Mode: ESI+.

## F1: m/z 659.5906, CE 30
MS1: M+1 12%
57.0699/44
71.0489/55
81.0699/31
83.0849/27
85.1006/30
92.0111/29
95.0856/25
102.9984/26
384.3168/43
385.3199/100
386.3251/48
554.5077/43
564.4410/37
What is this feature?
Fragments with one fitting formula: 95.0856 C7H11+, 85.1006 C6H13+, 83.0849 C6H11+, 81.0699 C6H9+, 71.0489 C4H7O+, 57.0699 C4H9+. Eluted at 22.6 min.

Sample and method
Source: Mus musculus
Instrument: Thermo Q Exactive Orbitrap
Genotype: Bckdha knockout
Strain: 3T3-L1
Cobalamin: 500 nM
Dose: 100 uM
Material: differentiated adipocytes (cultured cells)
Time: 96 h
Treatment: iso-FA 16:0[D7] tracer
Title: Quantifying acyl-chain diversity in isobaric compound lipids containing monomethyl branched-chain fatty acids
